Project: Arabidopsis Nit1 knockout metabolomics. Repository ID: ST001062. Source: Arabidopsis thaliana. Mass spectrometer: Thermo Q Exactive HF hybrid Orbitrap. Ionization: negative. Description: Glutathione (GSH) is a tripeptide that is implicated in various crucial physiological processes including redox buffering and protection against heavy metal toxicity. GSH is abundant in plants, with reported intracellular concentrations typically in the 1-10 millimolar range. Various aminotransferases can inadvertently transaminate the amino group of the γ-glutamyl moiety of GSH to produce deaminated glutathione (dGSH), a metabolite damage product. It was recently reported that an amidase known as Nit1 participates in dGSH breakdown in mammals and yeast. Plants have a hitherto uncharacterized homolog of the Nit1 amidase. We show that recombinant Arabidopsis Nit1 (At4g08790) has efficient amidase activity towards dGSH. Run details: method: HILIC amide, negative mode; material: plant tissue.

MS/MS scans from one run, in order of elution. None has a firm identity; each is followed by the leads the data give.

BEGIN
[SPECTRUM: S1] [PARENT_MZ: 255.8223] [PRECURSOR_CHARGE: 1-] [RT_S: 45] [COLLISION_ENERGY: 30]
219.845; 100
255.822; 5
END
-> Reads as inorganic or metal-containing ion. A better scan would help confirm this. Estimated probability 0.78.

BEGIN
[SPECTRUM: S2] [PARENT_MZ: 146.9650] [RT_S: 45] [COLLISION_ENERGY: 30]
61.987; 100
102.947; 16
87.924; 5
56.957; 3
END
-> Reads as inorganic or metal-containing ion. A better scan would help confirm this. Estimated probability 0.73.

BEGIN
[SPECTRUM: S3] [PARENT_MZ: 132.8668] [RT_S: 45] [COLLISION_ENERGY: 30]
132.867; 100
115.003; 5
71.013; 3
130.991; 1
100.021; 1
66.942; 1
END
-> No confident formula. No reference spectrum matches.

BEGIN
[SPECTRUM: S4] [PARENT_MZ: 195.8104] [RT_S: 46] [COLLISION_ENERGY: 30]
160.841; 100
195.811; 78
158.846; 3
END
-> Reads as inorganic or metal-containing ion. A better scan would help confirm this. Estimated probability 0.76.

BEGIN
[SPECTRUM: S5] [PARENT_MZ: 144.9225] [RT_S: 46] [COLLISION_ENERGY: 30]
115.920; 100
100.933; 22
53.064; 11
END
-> Reads as inorganic or metal-containing ion. A better scan would help confirm this. Estimated probability 0.71.

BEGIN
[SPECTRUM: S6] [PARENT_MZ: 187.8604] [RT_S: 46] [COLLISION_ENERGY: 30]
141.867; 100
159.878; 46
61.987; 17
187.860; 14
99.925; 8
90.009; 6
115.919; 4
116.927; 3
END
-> Reads as inorganic or metal-containing ion. Estimated probability 0.80.

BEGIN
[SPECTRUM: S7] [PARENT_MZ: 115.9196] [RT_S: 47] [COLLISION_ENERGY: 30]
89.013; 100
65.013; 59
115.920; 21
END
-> Reads as inorganic or metal-containing ion. A better scan would help confirm this. Estimated probability 0.72.

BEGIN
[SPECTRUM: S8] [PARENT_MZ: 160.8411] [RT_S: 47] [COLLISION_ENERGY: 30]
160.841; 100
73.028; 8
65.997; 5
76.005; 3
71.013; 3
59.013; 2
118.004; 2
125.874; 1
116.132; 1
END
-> Reads as inorganic or metal-containing ion. A better scan would help confirm this. Estimated probability 0.76.

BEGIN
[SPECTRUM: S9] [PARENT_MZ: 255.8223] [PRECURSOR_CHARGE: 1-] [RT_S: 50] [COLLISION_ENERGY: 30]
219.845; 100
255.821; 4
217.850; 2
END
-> Reads as inorganic or metal-containing ion. A better scan would help confirm this. Estimated probability 0.78.

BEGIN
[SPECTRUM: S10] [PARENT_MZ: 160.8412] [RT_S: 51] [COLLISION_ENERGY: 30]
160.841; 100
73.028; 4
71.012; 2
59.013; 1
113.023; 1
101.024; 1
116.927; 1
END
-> Reads as inorganic or metal-containing ion. A better scan would help confirm this. Estimated probability 0.77.

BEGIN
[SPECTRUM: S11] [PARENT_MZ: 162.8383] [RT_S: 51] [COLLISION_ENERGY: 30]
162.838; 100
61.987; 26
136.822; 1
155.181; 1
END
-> Reads as inorganic or metal-containing ion. A better scan would help confirm this. Estimated probability 0.78.

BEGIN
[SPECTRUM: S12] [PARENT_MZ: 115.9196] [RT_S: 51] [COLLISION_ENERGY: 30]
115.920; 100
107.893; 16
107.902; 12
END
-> Reads as inorganic or metal-containing ion. A better scan would help confirm this. Estimated probability 0.77.

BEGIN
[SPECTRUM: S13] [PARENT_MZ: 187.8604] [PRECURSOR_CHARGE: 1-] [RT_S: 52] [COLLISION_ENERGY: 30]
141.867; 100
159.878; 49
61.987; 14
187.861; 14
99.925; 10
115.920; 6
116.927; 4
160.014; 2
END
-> Reads as inorganic or metal-containing ion. Estimated probability 0.80.

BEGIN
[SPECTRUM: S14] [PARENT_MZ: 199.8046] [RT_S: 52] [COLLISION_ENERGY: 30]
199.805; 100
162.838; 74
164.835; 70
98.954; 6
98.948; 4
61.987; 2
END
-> Reads as inorganic or metal-containing ion. A better scan would help confirm this. Estimated probability 0.78.

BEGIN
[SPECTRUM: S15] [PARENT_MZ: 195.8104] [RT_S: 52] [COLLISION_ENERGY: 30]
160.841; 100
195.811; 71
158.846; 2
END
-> Reads as inorganic or metal-containing ion. Estimated probability 0.80.

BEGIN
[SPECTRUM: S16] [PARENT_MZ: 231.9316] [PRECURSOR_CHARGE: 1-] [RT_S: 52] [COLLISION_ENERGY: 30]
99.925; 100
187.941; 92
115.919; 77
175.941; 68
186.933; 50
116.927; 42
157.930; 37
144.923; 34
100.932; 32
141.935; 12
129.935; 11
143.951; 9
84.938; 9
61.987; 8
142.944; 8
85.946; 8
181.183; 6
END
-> Reads as inorganic or metal-containing ion. Estimated probability 0.80.

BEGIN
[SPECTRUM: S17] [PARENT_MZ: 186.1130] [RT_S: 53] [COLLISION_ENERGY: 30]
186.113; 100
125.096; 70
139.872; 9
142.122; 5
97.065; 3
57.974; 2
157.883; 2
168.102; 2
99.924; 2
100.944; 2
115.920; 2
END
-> Tentatively 9-amino-9-oxononanoic acid, NC(=O)CCCCCCCC(=O)O (C9H17NO3, [M-H]-). Estimated probability 0.59.
Possible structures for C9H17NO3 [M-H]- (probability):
0.59 9-amino-9-oxononanoic acid, NC(=O)CCCCCCCC(=O)O
0.04 3-(2-amino-2-oxoethyl)-5-methylhexanoic acid, CC(C)CC(CC(N)=O)CC(=O)O
0.37 not listed
Annotated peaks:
186.113 = precursor
142.122 = C8H16NO- loss of CO2
125.096 = C8H13O- loss of CH3NO2
97.065 = C6H9O- loss of C3H7NO2

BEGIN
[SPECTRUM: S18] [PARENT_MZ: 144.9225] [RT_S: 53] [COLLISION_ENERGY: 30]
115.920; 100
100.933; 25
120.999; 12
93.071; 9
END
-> Reads as inorganic or metal-containing ion. Estimated probability 0.65.

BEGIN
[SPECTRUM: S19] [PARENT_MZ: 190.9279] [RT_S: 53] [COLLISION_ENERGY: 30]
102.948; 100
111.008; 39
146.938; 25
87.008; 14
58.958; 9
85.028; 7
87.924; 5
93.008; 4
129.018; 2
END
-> Reads as inorganic or metal-containing ion. Estimated probability 0.80.

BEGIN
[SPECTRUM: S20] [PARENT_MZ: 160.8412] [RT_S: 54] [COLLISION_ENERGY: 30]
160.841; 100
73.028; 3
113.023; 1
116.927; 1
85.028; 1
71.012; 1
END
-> No confident formula. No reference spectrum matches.

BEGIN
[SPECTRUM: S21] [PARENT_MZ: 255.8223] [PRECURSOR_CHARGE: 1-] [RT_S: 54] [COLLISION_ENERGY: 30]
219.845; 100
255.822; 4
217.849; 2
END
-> Reads as inorganic or metal-containing ion. A better scan would help confirm this. Estimated probability 0.78.

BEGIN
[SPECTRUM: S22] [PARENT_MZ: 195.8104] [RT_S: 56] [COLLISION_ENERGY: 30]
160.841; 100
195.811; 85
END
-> Reads as inorganic or metal-containing ion. Estimated probability 0.80.

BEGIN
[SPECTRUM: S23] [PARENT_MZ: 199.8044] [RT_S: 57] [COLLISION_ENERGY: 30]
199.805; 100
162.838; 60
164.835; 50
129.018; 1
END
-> Reads as inorganic or metal-containing ion. A better scan would help confirm this. Estimated probability 0.78.

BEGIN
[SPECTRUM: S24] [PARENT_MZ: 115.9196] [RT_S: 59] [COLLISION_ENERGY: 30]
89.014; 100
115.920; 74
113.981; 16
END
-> Reads as inorganic or metal-containing ion. A better scan would help confirm this. Estimated probability 0.61.

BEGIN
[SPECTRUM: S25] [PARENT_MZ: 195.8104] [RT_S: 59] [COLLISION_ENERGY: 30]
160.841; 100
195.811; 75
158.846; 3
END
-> Reads as inorganic or metal-containing ion. Estimated probability 0.80.
